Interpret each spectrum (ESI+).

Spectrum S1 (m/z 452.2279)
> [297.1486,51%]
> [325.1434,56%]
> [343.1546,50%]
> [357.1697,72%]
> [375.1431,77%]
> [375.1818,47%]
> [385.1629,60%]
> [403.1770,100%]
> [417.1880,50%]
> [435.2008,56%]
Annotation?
Likely formula C23H30O8 ([M+NH4]+, ion C23H34NO8+). RT 533 s.

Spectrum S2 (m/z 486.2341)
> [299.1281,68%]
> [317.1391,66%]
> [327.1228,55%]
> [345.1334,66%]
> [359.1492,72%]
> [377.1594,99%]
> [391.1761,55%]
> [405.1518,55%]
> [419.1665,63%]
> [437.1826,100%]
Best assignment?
Likely formula C23H32O10 ([M+NH4]+, ion C23H36NO10+). RT 533 s.

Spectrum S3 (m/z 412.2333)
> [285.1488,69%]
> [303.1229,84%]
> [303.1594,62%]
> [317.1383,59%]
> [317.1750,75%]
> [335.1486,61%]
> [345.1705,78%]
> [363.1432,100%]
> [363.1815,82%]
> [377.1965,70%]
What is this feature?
Likely formula C21H30O7 ([M+NH4]+, ion C21H34NO7+). RT 536 s.

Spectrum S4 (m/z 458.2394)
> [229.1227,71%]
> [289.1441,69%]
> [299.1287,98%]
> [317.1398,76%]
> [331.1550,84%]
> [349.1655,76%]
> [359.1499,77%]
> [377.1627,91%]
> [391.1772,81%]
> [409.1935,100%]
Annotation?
Likely formula C22H32O9 ([M+NH4]+, ion C22H36NO9+). RT 537 s.

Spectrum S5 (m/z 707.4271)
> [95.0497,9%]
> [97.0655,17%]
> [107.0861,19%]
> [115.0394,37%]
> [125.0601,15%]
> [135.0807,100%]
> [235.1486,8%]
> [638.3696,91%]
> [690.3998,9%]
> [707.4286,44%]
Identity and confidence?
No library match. Tentative formulas, best first: C41H59N2O8+, score 0.64. The first would be C41H58N2O8 as [M+H]+. Assuming C41H59N2O8+: fragments: 638.3696 C37H52NO8+, 235.1486 C18H19+, 135.0807 C9H11O+, 125.0601 C7H9O2+, 115.0394 C5H7O3+, 107.0861 C8H11+, 97.0655 C6H9O+, 95.0497 C6H7O+. RT 542 s.

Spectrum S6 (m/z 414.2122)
> [227.1074,47%] <C15H15O2+>
> [245.1173,62%]
> [259.1330,59%]
> [273.1125,49%]
> [287.1284,81%] <C17H19O4+>
> [305.1386,77%] <C17H21O5+>
> [319.1543,57%] <C18H23O5+>
> [333.1334,65%]
> [347.1487,51%]
> [365.1594,100%]
Identity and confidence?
Likely formula C20H28O8 ([M+NH4]+, ion C20H32NO8+). RT 542 s.

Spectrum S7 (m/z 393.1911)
> [199.1120,59%] <C14H15O+>
> [241.1227,85%] <C16H17O2+>
> [247.1459,74%]
> [255.1386,77%] <C17H19O2+>
> [283.1332,81%] <C18H19O3+>
> [287.1287,64%] <C17H19O4+>
> [301.1440,90%] <C18H21O4+>
> [315.1595,76%] <C19H23O4+>
> [361.1652,68%] <C20H25O6+>
> [393.1944,100%] <precursor>
Which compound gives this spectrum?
Likely formula C21H28O7 ([M+H]+, ion C21H29O7+). RT 546 s.

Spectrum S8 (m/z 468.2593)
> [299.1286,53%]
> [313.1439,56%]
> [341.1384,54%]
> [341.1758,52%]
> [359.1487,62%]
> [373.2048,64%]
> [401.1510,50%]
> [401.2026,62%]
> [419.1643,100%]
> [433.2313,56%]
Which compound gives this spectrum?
Likely formula C24H34O8 ([M+NH4]+, ion C24H38NO8+). Much of the strong signal is not assigned to this ion. RT 546 s.

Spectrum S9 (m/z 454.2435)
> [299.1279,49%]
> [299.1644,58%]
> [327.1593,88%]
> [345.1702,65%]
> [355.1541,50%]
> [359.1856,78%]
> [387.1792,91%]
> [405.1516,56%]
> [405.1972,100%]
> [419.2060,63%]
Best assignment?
Likely formula C23H32O8 ([M+NH4]+, ion C23H36NO8+). RT 554 s.

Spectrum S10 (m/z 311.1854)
> [111.0445,5%] <C6H7O2+>
> [153.0548,9%] <C8H9O3+>
> [181.0497,4%] <C9H9O4+>
> [181.1224,3%]
> [191.1069,5%] <C12H15O2+>
> [209.1175,100%] <C12H17O3+>
> [237.1124,78%] <C13H17O4+>
> [255.1229,13%] <C13H19O5+>
> [293.1752,6%] <C17H25O4+>
> [311.1860,5%] <precursor>
Annotation?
Likely formula C17H26O5 ([M+H]+, ion C17H27O5+). RT 555 s.

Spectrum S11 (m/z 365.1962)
> [199.1124,70%] <C14H15O+>
> [227.1072,86%]
> [231.1015,83%] <C14H15O3+>
> [245.1170,78%]
> [273.1133,77%]
> [273.1491,72%] <C17H21O3+>
> [287.1645,100%] <C18H23O3+>
> [291.1234,93%] <C16H19O5+>
> [305.1388,72%] <C17H21O5+>
> [333.1702,70%] <C19H25O5+>
Identity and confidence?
Likely formula C20H28O6 ([M+H]+, ion C20H29O6+). RT 557 s.

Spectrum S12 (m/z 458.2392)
> [257.1176,68%]
> [271.1333,71%]
> [299.1283,84%]
> [317.1389,75%]
> [331.1548,99%] <C19H23O5+>
> [345.1333,70%]
> [349.1654,78%] <C19H25O6+>
> [359.1491,69%] <C20H23O6+>
> [377.1599,85%] <C20H25O7+>
> [409.1899,100%]
Which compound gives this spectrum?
Likely formula C22H32O9 ([M+NH4]+, ion C22H36NO9+). RT 560 s.

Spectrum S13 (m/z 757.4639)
> [95.0496,9%] <C6H7O+>
> [107.0860,13%] <C8H11+>
> [119.0858,9%] <C9H11+>
> [121.0653,13%] <C8H9O+>
> [153.0554,9%] <C8H9O3+>
> [187.1124,10%] <C13H15O+>
> [679.4292,17%]
> [697.4466,32%] <C40H61N2O8+>
> [739.4535,12%] <C42H63N2O9+>
> [757.4672,100%] <precursor>
Annotation?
Best ion formula, uncertain: C42H65N2O10+. A better scan would help confirm this. RT 564 s.

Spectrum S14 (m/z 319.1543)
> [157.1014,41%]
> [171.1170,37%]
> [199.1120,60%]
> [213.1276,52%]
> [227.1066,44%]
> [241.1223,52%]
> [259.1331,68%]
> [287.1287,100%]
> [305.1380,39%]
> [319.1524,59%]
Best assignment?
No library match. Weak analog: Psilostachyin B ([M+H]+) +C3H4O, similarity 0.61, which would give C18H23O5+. Tentative formulas, best first: C18H23O5+, score 0.74. The first would be C18H22O5 as [M+H]+. Assuming C18H23O5+: assigned ions: 287.1287 C17H19O4+, 259.1331 C16H19O3+, 241.1223 C16H17O2+, 227.1066 C15H15O2+, 213.1276 C15H17O+, 199.1120 C14H15O+, 171.1170 C13H15+, 157.1014 C12H13+. Neutral losses: CH4O to 287.1287, C2H4O2 to 259.1331, C6H10O5 to 157.1014. RT 565 s.

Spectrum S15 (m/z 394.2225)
> [243.1382,33%] <C16H19O2+>
> [257.1544,37%] <C17H21O2+>
> [267.1386,35%] <C18H19O2+>
> [285.1494,51%] <C18H21O3+>
> [299.1650,61%] <C19H23O3+>
> [317.1759,48%] <C19H25O4+>
> [327.1593,50%] <C20H23O4+>
> [345.1698,100%]
> [359.1855,62%] <C21H27O5+>
> [377.1967,51%] <C21H29O6+>
What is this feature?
Likely formula C21H28O6 ([M+NH4]+, ion C21H32NO6+). RT 565 s.

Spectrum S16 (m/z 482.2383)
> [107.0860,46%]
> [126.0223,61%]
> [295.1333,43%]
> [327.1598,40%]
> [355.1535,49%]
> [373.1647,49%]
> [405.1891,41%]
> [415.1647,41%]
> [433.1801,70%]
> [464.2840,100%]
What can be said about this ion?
Likely formula C24H32O9 ([M+NH4]+, ion C24H36NO9+). RT 569 s.

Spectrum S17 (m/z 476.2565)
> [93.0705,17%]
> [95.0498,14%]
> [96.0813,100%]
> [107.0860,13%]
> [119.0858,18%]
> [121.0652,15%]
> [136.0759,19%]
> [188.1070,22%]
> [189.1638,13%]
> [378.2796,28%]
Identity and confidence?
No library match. Formula: undetermined. Low-mass fragments fit 136.0759 C8H10NO+, 121.0652 C8H9O+, 119.0858 C9H11+, 107.0860 C8H11+, 96.0813 C6H10N+, 95.0498 C6H7O+, 93.0705 C7H9+. Commonly read as 136.0759 (tyrosine immonium), though other structures fit. RT 571 s.

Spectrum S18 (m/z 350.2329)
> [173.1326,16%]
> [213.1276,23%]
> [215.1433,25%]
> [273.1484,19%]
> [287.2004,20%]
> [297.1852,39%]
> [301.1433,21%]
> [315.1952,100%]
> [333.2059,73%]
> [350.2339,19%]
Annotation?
Likely formula C20H28O4 ([M+NH4]+, ion C20H32NO4+). RT 571 s.

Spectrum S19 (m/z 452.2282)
> [283.1336,55%]
> [297.1491,51%]
> [325.1442,63%] <C20H21O4+>
> [343.1542,73%] <C20H23O5+>
> [357.1702,59%] <C21H25O5+>
> [375.1810,47%] <C21H27O6+>
> [385.1601,46%]
> [385.2066,53%]
> [403.1717,100%]
> [417.2360,43%]
Which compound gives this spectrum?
Likely formula C23H30O8 ([M+NH4]+, ion C23H34NO8+). Class: Prenol lipids. RT 572 s.

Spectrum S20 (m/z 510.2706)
> [104.1076,100%]
> [107.0860,19%] <C8H11+>
> [109.0652,16%] <C7H9O+>
> [119.0859,17%] <C9H11+>
> [123.0810,15%] <C8H11O+>
> [132.1023,26%]
> [133.1013,19%] <C10H13+>
> [383.1862,19%] <C23H27O5+>
> [443.2059,17%]
> [461.2297,19%]
What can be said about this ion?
Best ion formula, uncertain: C26H40NO9+. A better scan would help confirm this. RT 573 s.

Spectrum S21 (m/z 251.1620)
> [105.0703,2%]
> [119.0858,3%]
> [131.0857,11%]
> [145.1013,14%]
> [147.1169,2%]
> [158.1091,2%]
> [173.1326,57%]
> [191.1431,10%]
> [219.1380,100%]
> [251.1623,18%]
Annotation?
Ion formula C13H24NaO3+; adduct and structure open. This ion alone may not settle the call. RT 573 s.

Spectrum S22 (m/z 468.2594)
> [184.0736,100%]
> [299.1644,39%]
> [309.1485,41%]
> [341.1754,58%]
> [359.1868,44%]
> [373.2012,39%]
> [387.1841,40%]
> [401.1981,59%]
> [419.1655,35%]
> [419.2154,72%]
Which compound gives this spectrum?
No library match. Formula: undetermined. RT 578 s.

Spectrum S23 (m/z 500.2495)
> [79.0549,40%] <C6H7+>
> [81.0706,34%] <C6H9+>
> [91.0549,48%] <C7H7+>
> [93.0705,43%] <C7H9+>
> [95.0862,34%] <C7H11+>
> [105.0704,32%] <C8H9+>
> [107.0860,28%] <C8H11+>
> [119.0859,41%] <C9H11+>
> [131.0858,33%] <C10H11+>
> [359.2585,100%] <C23H35O3+>
Identity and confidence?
Best ion formula, uncertain: C24H38NO10+. RT 578 s.

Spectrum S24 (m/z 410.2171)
> [241.1226,50%]
> [255.1385,48%]
> [283.1332,46%] <C18H19O3+>
> [301.1436,64%] <C18H21O4+>
> [315.1592,61%]
> [319.1541,47%]
> [333.1698,68%] <C19H25O5+>
> [343.1912,53%]
> [361.1642,100%]
> [393.1873,53%]
What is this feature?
Likely formula C21H28O7 ([M+NH4]+, ion C21H32NO7+). RT 579 s.

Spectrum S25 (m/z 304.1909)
> [105.0704,100%] <C8H9+>
> [121.0651,24%] <C8H9O+>
> [167.1432,34%] <C11H19O+>
> [183.1019,61%] <C10H15O3+>
> [195.1383,17%] <C12H19O2+>
> [205.1225,16%] <C13H17O2+>
> [223.1329,28%] <C13H19O3+>
> [227.1069,37%] <C15H15O2+>
> [241.1434,75%]
> [255.1595,20%]
Annotation?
Likely formula C18H22O3 ([M+NH4]+, ion C18H26NO3+). RT 580 s.

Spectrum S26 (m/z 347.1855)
> [213.1276,38%] <C15H17O+>
> [227.1072,41%] <C15H15O2+>
> [227.1427,45%]
> [241.1228,38%] <C16H17O2+>
> [255.1383,58%] <C17H19O2+>
> [269.1538,51%] <C18H21O2+>
> [287.1284,40%] <C17H19O4+>
> [287.1644,55%] <C18H23O3+>
> [315.1592,97%]
> [347.1855,100%] <precursor>
Identity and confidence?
Ion formula C20H27O5+; adduct and structure open. RT 580 s.

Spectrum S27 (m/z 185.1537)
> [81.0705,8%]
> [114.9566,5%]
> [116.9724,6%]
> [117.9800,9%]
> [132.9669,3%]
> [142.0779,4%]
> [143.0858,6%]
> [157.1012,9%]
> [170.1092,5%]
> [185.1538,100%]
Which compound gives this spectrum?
Likely formula C11H20O2 ([M+H]+, ion C11H21O2+). RT 581 s.

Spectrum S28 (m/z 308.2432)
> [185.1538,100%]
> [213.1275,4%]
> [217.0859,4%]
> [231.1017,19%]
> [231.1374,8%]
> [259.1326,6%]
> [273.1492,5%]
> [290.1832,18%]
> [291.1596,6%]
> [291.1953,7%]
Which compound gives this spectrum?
Ion formula C15H34NO5+; adduct and structure open. This ion alone may not settle the call. Much of the strong signal is not assigned to this ion. RT 581 s.

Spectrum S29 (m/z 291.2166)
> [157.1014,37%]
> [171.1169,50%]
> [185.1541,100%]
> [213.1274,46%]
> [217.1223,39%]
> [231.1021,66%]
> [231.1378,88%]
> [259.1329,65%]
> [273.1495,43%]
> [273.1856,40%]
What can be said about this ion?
Best ion formula, uncertain: C15H31O5+. This spectrum alone may not be enough to confirm it. Much of the strong signal is not assigned to this ion. RT 581 s.

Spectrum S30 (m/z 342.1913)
> [145.1009,53%] <C11H13+>
> [173.0957,72%]
> [205.1232,63%] <C13H17O2+>
> [209.1170,81%] <C12H17O3+>
> [233.1165,100%]
> [247.1335,55%] <C15H19O3+>
> [251.1270,74%]
> [261.1122,62%] <C15H17O4+>
> [265.1435,56%] <C15H21O4+>
> [293.1386,78%] <C16H21O5+>
Identity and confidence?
Best ion formula, uncertain: C17H28NO6+. RT 583 s.

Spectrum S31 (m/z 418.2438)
> [83.0497,6%] <C5H7O+>
> [101.0601,13%] <C5H9O2+>
> [111.0443,35%] <C6H7O2+>
> [129.0547,22%] <C6H9O3+>
> [147.0652,8%] <C6H11O4+>
> [183.1016,9%] <C10H15O3+>
> [201.1121,81%] <C10H17O4+>
> [255.1590,7%]
> [273.1695,9%]
> [401.2170,100%]
What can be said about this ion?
Ion formula C20H36NO8+; adduct and structure open. RT 583 s.

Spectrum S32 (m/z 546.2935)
> [81.0705,9%] <C6H9+>
> [85.1018,8%] <C6H13+>
> [95.0861,16%] <C7H11+>
> [97.1017,6%] <C7H13+>
> [109.1016,10%] <C8H13+>
> [123.1171,7%] <C9H15+>
> [211.2058,25%] <C14H27O+>
> [229.2162,6%] <C14H29O2+>
> [285.2425,100%] <C17H33O3+>
> [303.2531,12%]
What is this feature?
Tentatively the lipid SQMG 14:0 (C23H44O11S, [M+NH4]+). RT 583 s.

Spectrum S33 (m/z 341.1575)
> [85.0291,16%] <C4H5O2+>
> [113.0237,20%] <C5H5O3+>
> [141.0910,13%] <C8H13O2+>
> [149.0961,17%] <C10H13O+>
> [197.1534,38%] <C12H21O2+>
> [207.1016,100%] <C12H15O3+>
> [235.0960,35%]
> [253.1046,14%]
> [267.1202,20%]
> [341.1588,75%] <precursor>
Annotation?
Best ion formula, uncertain: C15H26NaO7+. This ion alone may not settle the call. RT 584 s.

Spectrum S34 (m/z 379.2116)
> [119.0858,67%] <C9H11+>
> [171.1171,68%] <C13H15+>
> [227.1071,90%]
> [241.1228,63%]
> [245.1165,70%]
> [269.1542,78%] <C18H21O2+>
> [287.1649,86%] <C18H23O3+>
> [301.1806,84%] <C19H25O3+>
> [329.1757,83%] <C20H25O4+>
> [347.1861,100%] <C20H27O5+>
Best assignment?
Likely formula C21H30O6 ([M+H]+, ion C21H31O6+). RT 585 s.

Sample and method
Source given for the study: environmental samples
Instrument: Q Exactive
Preparation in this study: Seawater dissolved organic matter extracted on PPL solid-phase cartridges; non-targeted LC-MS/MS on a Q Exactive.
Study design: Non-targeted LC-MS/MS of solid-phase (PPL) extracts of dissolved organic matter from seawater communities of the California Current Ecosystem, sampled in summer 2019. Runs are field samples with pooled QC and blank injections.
Extract: PPL solid-phase extraction
Material: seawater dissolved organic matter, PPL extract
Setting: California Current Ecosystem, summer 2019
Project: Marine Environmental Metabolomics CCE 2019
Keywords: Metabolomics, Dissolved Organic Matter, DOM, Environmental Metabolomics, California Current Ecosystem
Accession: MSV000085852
